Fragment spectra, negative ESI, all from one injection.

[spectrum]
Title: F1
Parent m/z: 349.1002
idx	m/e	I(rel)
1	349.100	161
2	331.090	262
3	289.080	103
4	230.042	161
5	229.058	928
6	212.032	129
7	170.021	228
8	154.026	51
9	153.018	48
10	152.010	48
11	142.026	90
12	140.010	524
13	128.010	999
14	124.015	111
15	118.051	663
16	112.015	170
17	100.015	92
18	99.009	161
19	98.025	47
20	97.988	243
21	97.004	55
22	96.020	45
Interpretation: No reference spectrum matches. Formula candidates: C11H17N4O9- (100% of fragment height). The first would be C11H18N4O9 as [M-H]-. Under C11H17N4O9-: assigned ions: 331.090 C11H15N4O8-, 289.080 C9H13N4O7-, 230.042 C7H8N3O6-, 212.032 C7H6N3O5-, 170.021 C5H4N3O4-, 154.026 C5H4N3O3-, 142.026 C4H4N3O3-, 140.010 C4H2N3O3-, 128.010 C3H2N3O3-, 124.015 C4H2N3O2-, 118.051 C4H8NO3-, 112.015 C3H2N3O2-, 99.009 C4H3O3-, 98.025 C4H4NO2-, 97.988 C3NO3-, 97.004 C3HN2O2-, 96.020 C3H2N3O-. Precursor loses H2O to 331.090, C2H4O2 to 289.080. CE 27.5.

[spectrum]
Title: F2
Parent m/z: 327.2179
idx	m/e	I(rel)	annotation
1	327.218	999	C18H31O5- (precursor)
2	291.197	82	C18H27O3- (loss of 2 H2O)
3	239.165	529	C14H23O3- (loss of C4H8O2)
4	221.154	54	C14H21O2- (loss of C4H10O3)
5	211.134	34	C12H19O3- (loss of C6H12O2)
6	199.134	43	C11H19O3- (loss of C7H12O2)
7	197.118	194	C11H17O3- (loss of C7H14O2)
8	195.139	60	C12H19O2- (loss of C6H12O3)
9	169.123	18
10	111.081	17
11	87.045	57	C4H7O2-
12	57.035	22	C3H5O-
Interpretation: A weak lead: FA 18:2;O3, C18H32O5, [M-H]-. CE 27.5.

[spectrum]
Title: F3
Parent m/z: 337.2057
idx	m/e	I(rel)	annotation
1	337.206	999	C16H33O5S- (precursor)
2	122.976	19	C2H3O4S-
3	96.960	410	HO4S-
4	79.957	20
Interpretation: Likely 2-tetradecoxyethyl hydrogen sulfate, CCCCCCCCCCCCCCOCCOS(=O)(=O)O or a close isomer (C16H34O5S, [M-H]-). Class: Organic sulfuric acids and derivatives. CE 27.5.
Possible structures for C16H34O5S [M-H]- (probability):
2-tetradecoxyethyl hydrogen sulfate, CCCCCCCCCCCCCCOCCOS(=O)(=O)O (0.79)
something else (0.21)

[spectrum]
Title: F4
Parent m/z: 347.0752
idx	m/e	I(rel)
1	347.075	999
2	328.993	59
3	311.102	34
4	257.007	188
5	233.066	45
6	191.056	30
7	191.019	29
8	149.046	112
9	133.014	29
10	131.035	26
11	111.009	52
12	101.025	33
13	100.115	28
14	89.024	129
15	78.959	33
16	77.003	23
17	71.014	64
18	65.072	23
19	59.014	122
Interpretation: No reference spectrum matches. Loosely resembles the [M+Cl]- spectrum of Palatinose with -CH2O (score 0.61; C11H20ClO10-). Formula candidates: C10H20O11P- (78% of fragment height). The first would be C10H21O11P as [M-H]-. Under C10H20O11P-: fragments: 257.007 C6H10O9P-, 233.066 C9H13O7-, 191.056 C7H11O6-, 191.019 C6H7O7-, 149.046 C5H9O5-, 133.014 C4H5O5-, 131.035 C5H7O4-, 111.009 C5H3O3-, 101.025 C4H5O3-, 89.024 C3H5O3-, 78.959 O3P-, 71.014 C3H3O2-, 59.014 C2H3O2-. CE 27.5.

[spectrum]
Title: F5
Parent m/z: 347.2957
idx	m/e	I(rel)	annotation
1	347.296	999	C23H39O2- (precursor)
2	221.154	30	C14H21O2- (loss of C9H18)
3	166.022	7
4	99.940	8
5	52.925	7
Interpretation: Likely formula C23H40O2 ([M-H]-, ion C23H39O2-). CE 27.5.
Possible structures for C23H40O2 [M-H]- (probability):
CC(C)(C)CCCCCc1cc(O)c(O)c(CCCCC(C)(C)C)c1 (0.10)
CC(C)(C)CCCCCc1cc(CCCCC(C)(C)C)cc(O)c1O (0.05)
CCC(C)(C)CCCCc1cc(O)c(O)c(CCCCC(C)(C)C)c1 (0.03)
something else (0.82)

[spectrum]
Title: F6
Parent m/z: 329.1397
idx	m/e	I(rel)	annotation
1	329.140	999	C19H21O5- (precursor)
2	193.087	31	C11H13O3- (loss of C8H8O2)
3	192.079	83	C11H12O3-•
4	178.064	240	C10H10O3-•
5	177.056	90	C10H9O3- (loss of C9H12O2)
6	175.076	449	C11H11O2- (loss of C8H10O3)
7	173.061	72	C11H9O2- (loss of C8H12O3)
8	164.048	41
9	163.040	34	C9H7O3- (loss of C10H14O2)
10	161.061	160	C10H9O2- (loss of C9H12O3)
11	160.053	699	C10H8O2-•
12	159.045	143	C10H7O2- (loss of C9H14O3)
13	158.037	56
14	150.032	54
15	149.024	32	C8H5O3- (loss of C11H16O2)
16	147.045	51	C9H7O2- (loss of C10H14O3)
17	121.030	66	C7H5O2-
Interpretation: [M-H]- of C19H22O5; a weak lead is Imperanene, COc1cc(C=CC(CO)Cc2ccc(O)c(OC)c2)ccc1O or something close to it. CE 27.5.
Possible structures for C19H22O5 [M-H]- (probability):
Imperanene, COc1cc(C=CC(CO)Cc2ccc(O)c(OC)c2)ccc1O (0.35)
something else (0.65)

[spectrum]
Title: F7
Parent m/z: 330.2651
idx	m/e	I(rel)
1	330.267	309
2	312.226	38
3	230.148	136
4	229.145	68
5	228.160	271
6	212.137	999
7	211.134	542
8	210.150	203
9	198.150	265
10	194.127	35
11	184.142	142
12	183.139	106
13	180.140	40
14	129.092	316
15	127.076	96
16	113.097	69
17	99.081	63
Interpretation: Ion formula probably C18H36NO4-. CE 27.5.

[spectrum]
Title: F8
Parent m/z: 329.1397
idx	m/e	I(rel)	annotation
1	329.140	999	C19H21O5- (precursor)
2	241.099	32
3	192.079	97	C11H12O3-•
4	178.064	273	C10H10O3-•
5	177.056	95	C10H9O3- (loss of C9H12O2)
6	175.076	416	C11H11O2- (loss of C8H10O3)
7	174.069	45
8	173.060	84	C11H9O2- (loss of C8H12O3)
9	164.048	32
10	163.040	40	C9H7O3- (loss of C10H14O2)
11	161.061	200	C10H9O2- (loss of C9H12O3)
12	160.053	733	C10H8O2-•
13	159.045	179	C10H7O2- (loss of C9H14O3)
14	158.037	40
15	150.032	53
16	147.045	51	C9H7O2- (loss of C10H14O3)
17	121.029	64	C7H5O2-
18	59.014	29
Interpretation: [M-H]- of C19H22O5; a weak lead is Imperanene, COc1cc(C=CC(CO)Cc2ccc(O)c(OC)c2)ccc1O or something close to it. CE 27.5.
Possible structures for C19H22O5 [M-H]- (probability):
Imperanene, COc1cc(C=CC(CO)Cc2ccc(O)c(OC)c2)ccc1O (0.35)
something else (0.65)

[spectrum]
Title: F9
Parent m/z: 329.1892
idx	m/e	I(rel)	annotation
1	293.212	999	C18H29O3- (loss of HCl)
2	229.145	82
3	211.134	346	C12H19O3- (loss of C6H11Cl)
4	171.103	106	C9H15O3- (loss of C9H15Cl)
5	112.865	75
6	86.893	76
7	59.014	124	C2H3O2-
Interpretation: Ion formula probably C18H30ClO3-. CE 27.5.
Possible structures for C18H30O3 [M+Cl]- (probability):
OPC-8, CCC=CCC1C(=O)CCC1CCCCCCCC(=O)O (0.11)
something else (0.89)

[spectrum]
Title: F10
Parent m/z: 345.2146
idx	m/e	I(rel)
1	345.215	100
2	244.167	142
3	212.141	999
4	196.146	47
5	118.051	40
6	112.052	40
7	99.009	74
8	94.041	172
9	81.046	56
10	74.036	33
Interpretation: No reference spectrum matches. Formula candidates: C15H29N4O5- (100% of fragment height). The first would be C15H30N4O5 as [M-H]-. Under C15H29N4O5-: main product ions: 244.167 C11H22N3O3-, 212.141 C10H18N3O2-, 196.146 C10H18N3O-, 118.051 C4H8NO3-, 112.052 C4H6N3O-, 99.009 C4H3O3-, 94.041 C4H4N3-, 81.046 C4H5N2-. CE 27.5.

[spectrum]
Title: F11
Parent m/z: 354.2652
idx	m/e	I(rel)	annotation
1	59.014	999	C2H3O2-
Interpretation: Composition C20H36NO4-; not identified further. CE 27.5.

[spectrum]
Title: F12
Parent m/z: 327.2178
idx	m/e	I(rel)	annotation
1	327.218	999	C18H31O5- (precursor)
2	291.197	30	C18H27O3- (loss of 2 H2O)
3	211.134	55	C12H19O3- (loss of C6H12O2)
4	199.134	74	C11H19O3- (loss of C7H12O2)
5	197.118	519	C11H17O3- (loss of C7H14O2)
6	185.118	18
7	171.103	76	C9H15O3- (loss of C9H16O2)
8	169.124	65	C10H17O2- (loss of C8H14O3)
9	111.081	133	C7H11O-
10	59.014	34	C2H3O2-
Interpretation: Likely formula C18H32O5 ([M-H]-, ion C18H31O5-). Class: Fatty Acyls. CE 27.5.

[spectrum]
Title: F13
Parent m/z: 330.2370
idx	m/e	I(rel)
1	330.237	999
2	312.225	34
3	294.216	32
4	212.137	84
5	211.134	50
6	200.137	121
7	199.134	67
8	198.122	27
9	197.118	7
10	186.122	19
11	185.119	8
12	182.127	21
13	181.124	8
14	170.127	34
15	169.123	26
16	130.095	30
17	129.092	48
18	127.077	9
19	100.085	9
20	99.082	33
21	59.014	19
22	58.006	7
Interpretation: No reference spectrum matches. No confident formula. Precursor loses 2 H2O to 294.216. Small ions: 129.092 C7H13O2-, 127.077 C7H11O2-, 99.082 C6H11O-, 59.014 C2H3O2-. CE 27.5.

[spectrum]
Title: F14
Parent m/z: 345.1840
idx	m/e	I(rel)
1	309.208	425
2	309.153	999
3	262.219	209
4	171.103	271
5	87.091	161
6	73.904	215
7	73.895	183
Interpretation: Ion formula probably C18H30ClO4-. CE 27.5.

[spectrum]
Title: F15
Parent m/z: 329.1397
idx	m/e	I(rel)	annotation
1	329.140	999	C19H21O5- (precursor)
2	193.087	22
3	192.080	24
4	178.064	216	C10H10O3-•
5	177.056	99	C10H9O3- (loss of C9H12O2)
6	175.076	470	C11H11O2- (loss of C8H10O3)
7	173.061	95	C11H9O2- (loss of C8H12O3)
8	164.048	58
9	163.040	53	C9H7O3- (loss of C10H14O2)
10	161.061	159	C10H9O2- (loss of C9H12O3)
11	160.053	682	C10H8O2-•
12	159.045	159	C10H7O2- (loss of C9H14O3)
13	158.037	21
14	150.032	62
15	147.045	47	C9H7O2- (loss of C10H14O3)
16	136.053	44
17	121.029	46	C7H5O2-
Interpretation: [M-H]- of C19H22O5; a weak lead is Imperanene, COc1cc(C=CC(CO)Cc2ccc(O)c(OC)c2)ccc1O or something close to it. CE 27.5.
Possible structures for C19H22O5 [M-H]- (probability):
Imperanene, COc1cc(C=CC(CO)Cc2ccc(O)c(OC)c2)ccc1O (0.35)
something else (0.65)

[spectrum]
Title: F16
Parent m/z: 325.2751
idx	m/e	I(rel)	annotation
1	325.275	999	C20H37O3- (precursor)
2	323.259	24
3	307.265	250	C20H35O2- (loss of H2O)
4	289.255	8
5	197.155	78	C12H21O2- (loss of C8H16O)
Interpretation: A weak lead: FA 20:1;O, C20H38O3, [M-H]-. CE 27.5.

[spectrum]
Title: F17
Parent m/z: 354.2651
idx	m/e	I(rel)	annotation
1	312.228	32
2	294.214	33
3	59.014	999	C2H3O2-
Interpretation: Likely formula C20H37NO4 ([M-H]-, ion C20H36NO4-). CE 27.5.

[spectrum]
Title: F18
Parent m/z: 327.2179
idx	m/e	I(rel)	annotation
1	327.218	999	C18H31O5- (precursor)
2	309.209	25
3	291.196	63	C18H27O3- (loss of 2 H2O)
4	229.145	18	C12H21O4- (loss of C6H10O)
5	211.134	67	C12H19O3- (loss of C6H12O2)
6	209.119	22	C12H17O3- (loss of C6H14O2)
7	201.114	26	C10H17O4- (loss of C8H14O)
8	197.119	260	C11H17O3- (loss of C7H14O2)
9	185.118	226	C10H17O3- (loss of C8H14O2)
10	177.128	13	C12H17O- (loss of C6H14O4)
11	171.103	273	C9H15O3- (loss of C9H16O2)
12	158.164	13
13	155.108	28	C9H15O2- (loss of C9H16O3)
14	141.129	19	C9H17O- (loss of C9H14O4)
15	141.092	53	C8H13O2- (loss of C10H18O3)
16	137.097	24	C9H13O- (loss of C9H18O4)
17	129.092	204	C7H13O2- (loss of C11H18O3)
18	127.113	19	C8H15O-
19	127.077	16	C7H11O2-
20	125.097	20	C8H13O-
21	121.913	14
Interpretation: A weak lead: FA 18:2;O3, C18H32O5, [M-H]-. CE 27.5.

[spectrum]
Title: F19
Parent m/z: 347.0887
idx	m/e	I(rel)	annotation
1	347.089	522	C16H15N2O7- (precursor)
2	303.099	711	C15H15N2O5- (loss of CO2)
3	285.088	963	C15H13N2O4- (loss of CH2O3)
4	260.093	913	C14H14NO4- (loss of C2HNO3)
5	259.111	104
6	245.070	67
7	241.098	999	C14H13N2O2- (loss of C2H2O5)
8	240.091	85
9	231.054	345	C12H9NO4-•
10	226.075	76
11	216.103	466	C13H14NO2- (loss of C3HNO5)
12	212.059	345	C12H8N2O2-•
13	201.080	118	C12H11NO2-•
14	187.064	322	C11H9NO2-•
15	172.113	379
16	168.067	112	C8H10NO3- (loss of C8H5NO4)
17	155.108	93
18	143.074	108	C10H9N-•
19	138.056	216	C7H8NO2-
20	136.041	252	C7H6NO2-
21	92.050	117	C6H6N-
22	59.014	65	C2H3O2-
Interpretation: Likely formula C16H16N2O7 ([M-H]-, ion C16H15N2O7-). CE 27.5.
Possible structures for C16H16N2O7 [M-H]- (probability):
CCOc1ccc(-c2c(C(=O)O)c(N)[nH]c(=O)c2C(=O)O)cc1CO (0.14)
COc1c(C)cc(O)c(-c2c(C(=O)O)c(N)[nH]c(=O)c2C(=O)O)c1C (0.12)
COc1cc(C)c(O)c(-c2c(C(=O)O)c(N)[nH]c(=O)c2C(=O)O)c1C (0.05)
something else (0.69)

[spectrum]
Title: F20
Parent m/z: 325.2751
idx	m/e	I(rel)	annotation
1	325.275	999	C20H37O3- (precursor)
2	323.259	8
3	307.265	160	C20H35O2- (loss of H2O)
4	289.253	10
5	227.166	10	C13H23O3- (loss of C7H14)
6	225.186	9	C14H25O2- (loss of C6H12O)
7	203.857	5
8	185.118	71	C10H17O3- (loss of C10H20)
9	78.080	5
10	59.014	11	C2H3O2-
Interpretation: A weak lead: FA 20:1;O, C20H38O3, [M-H]-. CE 27.5.

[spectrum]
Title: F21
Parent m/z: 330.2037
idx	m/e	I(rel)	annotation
1	330.204	999	C15H28N3O5- (precursor)
2	300.194	98	C14H26N3O4- (loss of CH2O)
3	256.203	232	C13H26N3O2- (loss of C2H2O3)
4	243.172	37	C12H23N2O3- (loss of C3H5NO2)
5	199.182	403	C11H23N2O- (loss of C4H5NO4)
6	199.109	81	C9H15N2O3- (loss of C6H13NO2)
7	169.099	107	C8H13N2O2- (loss of C7H15NO3)
8	141.104	46	C7H13N2O- (loss of C8H15NO4)
9	140.072	84	C7H10NO2- (loss of C8H18N2O3)
10	130.087	872	C6H12NO2-
11	73.041	90	C2H5N2O-
Interpretation: [M-H]- of C15H29N3O5; a weak lead is Ser-Leu-Ile, CCC(C)C(NC(=O)C(CC(C)C)NC(=O)C(N)CO)C(=O)O or something close to it. Class: Carboxylic acids and derivatives. CE 27.5.
Possible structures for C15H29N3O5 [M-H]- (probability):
Ser-Leu-Leu, CC(C)CC(NC(=O)C(CC(C)C)NC(=O)C(N)CO)C(=O)O (0.06)
Ser-Ile-Leu, CCC(C)C(NC(=O)C(N)CO)C(=O)NC(CC(C)C)C(=O)O (0.05)
Ser-Ile-Ile, CCC(C)C(NC(=O)C(NC(=O)C(N)CO)C(C)CC)C(=O)O (0.04)
Ser-Leu-Ile, CCC(C)C(NC(=O)C(CC(C)C)NC(=O)C(N)CO)C(=O)O (0.04)
something else (0.81)

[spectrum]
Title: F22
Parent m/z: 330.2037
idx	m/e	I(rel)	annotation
1	330.204	999	C15H28N3O5- (precursor)
2	300.193	71	C14H26N3O4- (loss of CH2O)
3	256.203	223	C13H26N3O2- (loss of C2H2O3)
4	243.171	54	C12H23N2O3- (loss of C3H5NO2)
5	199.182	439	C11H23N2O- (loss of C4H5NO4)
6	199.108	74	C9H15N2O3- (loss of C6H13NO2)
7	169.098	123	C8H13N2O2- (loss of C7H15NO3)
8	141.103	44	C7H13N2O- (loss of C8H15NO4)
9	140.071	69	C7H10NO2- (loss of C8H18N2O3)
10	130.087	966	C6H12NO2-
11	73.041	43	C2H5N2O-
Interpretation: [M-H]- of C15H29N3O5; a weak lead is Ser-Leu-Ile, CCC(C)C(NC(=O)C(CC(C)C)NC(=O)C(N)CO)C(=O)O or something close to it. Class: Carboxylic acids and derivatives. CE 27.5.
Possible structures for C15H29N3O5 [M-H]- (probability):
Ser-Leu-Leu, CC(C)CC(NC(=O)C(CC(C)C)NC(=O)C(N)CO)C(=O)O (0.06)
Ser-Ile-Leu, CCC(C)C(NC(=O)C(N)CO)C(=O)NC(CC(C)C)C(=O)O (0.05)
Ser-Ile-Ile, CCC(C)C(NC(=O)C(NC(=O)C(N)CO)C(C)CC)C(=O)O (0.04)
Ser-Leu-Ile, CCC(C)C(NC(=O)C(CC(C)C)NC(=O)C(N)CO)C(=O)O (0.04)
something else (0.81)

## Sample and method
Study organism: Astragalus membranaceus
Acquired on: Q Exactive
Dataset: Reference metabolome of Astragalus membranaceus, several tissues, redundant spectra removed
